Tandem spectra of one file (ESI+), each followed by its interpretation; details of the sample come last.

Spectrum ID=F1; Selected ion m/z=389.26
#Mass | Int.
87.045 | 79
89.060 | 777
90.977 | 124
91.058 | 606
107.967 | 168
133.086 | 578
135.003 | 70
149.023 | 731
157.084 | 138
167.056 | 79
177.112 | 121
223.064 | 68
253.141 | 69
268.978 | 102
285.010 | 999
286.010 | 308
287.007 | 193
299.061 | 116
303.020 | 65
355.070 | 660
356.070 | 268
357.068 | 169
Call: Low-mass fragments fit 89.060 C4H9O2+, 87.045 C4H7O2+. RT = 111 s

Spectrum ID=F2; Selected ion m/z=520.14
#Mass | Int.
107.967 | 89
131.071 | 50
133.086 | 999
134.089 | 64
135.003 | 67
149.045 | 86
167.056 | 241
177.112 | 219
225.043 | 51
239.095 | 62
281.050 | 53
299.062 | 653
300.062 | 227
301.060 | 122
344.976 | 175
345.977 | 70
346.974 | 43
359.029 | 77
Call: Reads as siloxane background ion. Estimated probability 0.95. RT = 112 s

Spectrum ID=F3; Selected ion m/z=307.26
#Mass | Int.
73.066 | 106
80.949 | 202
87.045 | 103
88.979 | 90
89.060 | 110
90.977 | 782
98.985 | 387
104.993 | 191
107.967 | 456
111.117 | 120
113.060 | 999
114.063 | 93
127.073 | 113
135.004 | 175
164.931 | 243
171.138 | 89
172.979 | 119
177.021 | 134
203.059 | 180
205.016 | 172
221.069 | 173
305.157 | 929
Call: Low-mass fragments fit 111.117 C8H15+, 89.060 C4H9O2+, 87.045 C4H7O2+, 73.066 C4H9O+. RT = 113 s

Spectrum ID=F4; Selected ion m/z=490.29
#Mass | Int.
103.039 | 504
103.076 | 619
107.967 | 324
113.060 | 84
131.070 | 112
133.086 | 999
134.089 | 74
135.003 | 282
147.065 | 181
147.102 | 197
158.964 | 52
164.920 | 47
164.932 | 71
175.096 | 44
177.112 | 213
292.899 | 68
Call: Low-mass fragments fit 113.060 C6H9O2+, 103.076 C5H11O2+, 103.039 C4H7O3+. RT = 114 s

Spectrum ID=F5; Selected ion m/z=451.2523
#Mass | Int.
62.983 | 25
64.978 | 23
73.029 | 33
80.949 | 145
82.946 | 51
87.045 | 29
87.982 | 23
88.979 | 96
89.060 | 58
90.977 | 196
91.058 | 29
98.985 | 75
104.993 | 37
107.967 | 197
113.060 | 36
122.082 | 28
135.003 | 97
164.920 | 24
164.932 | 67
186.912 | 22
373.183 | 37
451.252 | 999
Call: Low-mass fragments fit 122.082 C4H12NO3+, 113.060 C6H9O2+, 89.060 C4H9O2+, 87.045 C4H7O2+, 73.029 C3H5O2+. RT = 114 s

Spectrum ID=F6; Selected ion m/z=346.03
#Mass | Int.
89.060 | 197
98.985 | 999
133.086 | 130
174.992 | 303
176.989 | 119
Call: Low-mass fragments fit 89.060 C4H9O2+. RT = 114 s

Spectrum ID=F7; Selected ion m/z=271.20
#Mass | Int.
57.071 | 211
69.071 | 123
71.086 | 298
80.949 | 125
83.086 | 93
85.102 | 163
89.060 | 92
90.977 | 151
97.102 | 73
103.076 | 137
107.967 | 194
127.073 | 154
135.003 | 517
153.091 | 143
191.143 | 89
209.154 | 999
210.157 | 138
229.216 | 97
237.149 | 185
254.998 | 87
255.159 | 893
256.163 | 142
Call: Low-mass fragments fit 103.076 C5H11O2+, 89.060 C4H9O2+, 85.102 C6H13+, 71.086 C5H11+, 69.071 C5H9+, 57.071 C4H9+. RT = 122 s

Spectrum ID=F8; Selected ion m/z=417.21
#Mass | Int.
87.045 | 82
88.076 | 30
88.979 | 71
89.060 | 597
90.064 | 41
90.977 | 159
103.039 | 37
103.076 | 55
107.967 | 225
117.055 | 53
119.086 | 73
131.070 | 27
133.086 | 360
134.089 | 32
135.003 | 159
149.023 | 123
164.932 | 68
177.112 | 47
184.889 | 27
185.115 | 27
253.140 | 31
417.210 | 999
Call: Low-mass fragments fit 119.086 C9H11+, 117.055 C5H9O3+, 103.076 C5H11O2+, 103.039 C4H7O3+, 89.060 C4H9O2+, 88.076 C4H10NO+, 87.045 C4H7O2+. RT = 130 s

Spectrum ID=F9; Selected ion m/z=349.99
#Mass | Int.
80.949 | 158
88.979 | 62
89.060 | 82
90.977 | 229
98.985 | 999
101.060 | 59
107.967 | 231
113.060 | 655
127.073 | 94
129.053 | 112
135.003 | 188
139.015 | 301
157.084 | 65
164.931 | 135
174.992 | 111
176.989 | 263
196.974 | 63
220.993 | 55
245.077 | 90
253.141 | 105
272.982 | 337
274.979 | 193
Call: Low-mass fragments fit 113.060 C6H9O2+, 101.060 C5H9O2+, 89.060 C4H9O2+. RT = 134 s

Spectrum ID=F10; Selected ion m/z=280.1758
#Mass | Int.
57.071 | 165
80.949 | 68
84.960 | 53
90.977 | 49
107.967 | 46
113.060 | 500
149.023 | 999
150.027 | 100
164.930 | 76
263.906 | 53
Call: Low-mass fragments fit 57.071 C4H9+. RT = 135 s

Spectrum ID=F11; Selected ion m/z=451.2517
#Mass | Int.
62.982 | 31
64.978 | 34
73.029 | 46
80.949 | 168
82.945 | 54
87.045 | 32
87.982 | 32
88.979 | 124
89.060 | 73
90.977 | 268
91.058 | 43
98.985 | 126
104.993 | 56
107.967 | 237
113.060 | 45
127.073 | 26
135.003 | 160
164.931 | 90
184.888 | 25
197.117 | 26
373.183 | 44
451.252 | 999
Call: Low-mass fragments fit 113.060 C6H9O2+, 89.060 C4H9O2+, 87.045 C4H7O2+, 73.029 C3H5O2+. RT = 136 s

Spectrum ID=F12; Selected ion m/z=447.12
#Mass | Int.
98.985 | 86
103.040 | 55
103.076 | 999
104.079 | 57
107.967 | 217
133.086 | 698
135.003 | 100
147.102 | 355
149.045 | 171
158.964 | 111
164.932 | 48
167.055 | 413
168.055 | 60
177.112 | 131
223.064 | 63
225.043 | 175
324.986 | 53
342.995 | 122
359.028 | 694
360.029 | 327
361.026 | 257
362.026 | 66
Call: Low-mass fragments fit 103.076 C5H11O2+, 103.040 C4H7O3+. RT = 136 s

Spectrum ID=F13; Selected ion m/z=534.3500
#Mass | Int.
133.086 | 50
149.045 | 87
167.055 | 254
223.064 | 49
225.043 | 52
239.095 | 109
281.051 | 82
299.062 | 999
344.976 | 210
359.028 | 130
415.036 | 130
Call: Reads as siloxane background ion. Estimated probability 0.95. RT = 136 s

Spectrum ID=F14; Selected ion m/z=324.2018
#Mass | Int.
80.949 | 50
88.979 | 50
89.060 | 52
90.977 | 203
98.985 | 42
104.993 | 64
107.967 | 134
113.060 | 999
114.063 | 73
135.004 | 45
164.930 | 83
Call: Low-mass fragments fit 113.060 C6H9O2+, 89.060 C4H9O2+. RT = 137 s

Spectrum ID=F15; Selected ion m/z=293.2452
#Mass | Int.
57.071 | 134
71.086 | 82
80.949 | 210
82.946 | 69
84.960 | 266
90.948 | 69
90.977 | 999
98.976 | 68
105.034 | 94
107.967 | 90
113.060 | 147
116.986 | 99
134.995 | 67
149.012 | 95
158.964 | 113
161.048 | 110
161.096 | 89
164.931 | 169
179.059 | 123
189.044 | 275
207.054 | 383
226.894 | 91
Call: Low-mass fragments fit 71.086 C5H11+, 57.071 C4H9+. RT = 139 s

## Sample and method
Organism: Theonella swinhoei
Acquired on: Q Exactive
Preparation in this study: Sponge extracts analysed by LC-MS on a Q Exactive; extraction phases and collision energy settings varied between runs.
Project: Theonella swinhoei (white chemotype)
